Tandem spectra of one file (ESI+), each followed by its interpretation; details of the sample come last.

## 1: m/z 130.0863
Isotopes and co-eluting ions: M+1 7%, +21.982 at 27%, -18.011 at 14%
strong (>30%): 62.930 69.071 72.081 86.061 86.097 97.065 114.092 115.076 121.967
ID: Ion formula C6H12NO2+; adduct and structure open. Retention 2.6 min. Collision energy 35.

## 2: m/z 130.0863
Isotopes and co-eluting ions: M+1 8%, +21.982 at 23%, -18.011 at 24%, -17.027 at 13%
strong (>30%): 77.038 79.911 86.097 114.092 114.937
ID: Ion formula C6H12NO2+; adduct and structure open. Retention 3.0 min. Collision energy 35.

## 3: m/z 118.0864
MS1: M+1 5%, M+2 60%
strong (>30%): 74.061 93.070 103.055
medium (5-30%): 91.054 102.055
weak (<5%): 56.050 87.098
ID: Ion formula C5H12NO2+; adduct and structure open. May be an in-source fragment. Much of the strong signal is not assigned to this ion. Retention 3.8 min. Collision energy 35.

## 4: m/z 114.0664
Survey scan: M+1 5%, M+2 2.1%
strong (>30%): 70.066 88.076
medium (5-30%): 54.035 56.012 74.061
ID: Ion formula C4H8N3O+; adduct and structure open. This scan alone may not settle the call. Retention 4.0 min. Collision energy 35.

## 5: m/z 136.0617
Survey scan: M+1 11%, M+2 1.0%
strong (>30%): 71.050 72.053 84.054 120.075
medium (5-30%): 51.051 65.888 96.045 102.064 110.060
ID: Ion formula probably C5H6N5+. This scan alone may not settle the call. Much of the strong signal is not assigned to this ion. Retention 4.0 min. Collision energy 35.

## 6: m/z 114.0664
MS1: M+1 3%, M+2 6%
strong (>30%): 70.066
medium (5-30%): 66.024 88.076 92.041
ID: Ion formula probably C4H8N3O+. This scan alone may not settle the call. Retention 4.3 min. Collision energy 35.

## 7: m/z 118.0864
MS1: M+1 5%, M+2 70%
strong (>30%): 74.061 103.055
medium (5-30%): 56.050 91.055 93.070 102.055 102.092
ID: Ion formula C5H12NO2+; adduct and structure open. Much of the strong signal is not assigned to this ion. Retention 4.4 min. Collision energy 35.

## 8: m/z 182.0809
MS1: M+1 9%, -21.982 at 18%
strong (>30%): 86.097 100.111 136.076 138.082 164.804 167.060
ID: Ion formula C9H12NO3+; adduct and structure open. Much of the strong signal is not assigned to this ion. Retention 5.9 min. Collision energy 35.

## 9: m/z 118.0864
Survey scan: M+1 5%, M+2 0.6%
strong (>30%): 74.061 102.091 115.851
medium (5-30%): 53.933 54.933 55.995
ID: Ion formula probably C5H12NO2+. Retention 14.3 min. Collision energy 35.

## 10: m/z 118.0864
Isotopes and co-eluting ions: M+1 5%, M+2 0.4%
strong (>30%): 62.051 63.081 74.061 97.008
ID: Ion formula C5H12NO2+; adduct and structure open. Retention 15.1 min. Collision energy 35.

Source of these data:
Source: Mus musculus
Instrument: Thermo Q Exactive Orbitrap
Preparation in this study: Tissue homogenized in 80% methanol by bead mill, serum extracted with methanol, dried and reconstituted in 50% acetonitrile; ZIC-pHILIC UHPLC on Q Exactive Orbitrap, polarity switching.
Genotype: wild type dam
Time: embryonic day 10
Material: fetal brain
Treatment: 13C-glucose infusion of dam for 3 hours
Health: normal pregnancy (euglycemic)
Dataset: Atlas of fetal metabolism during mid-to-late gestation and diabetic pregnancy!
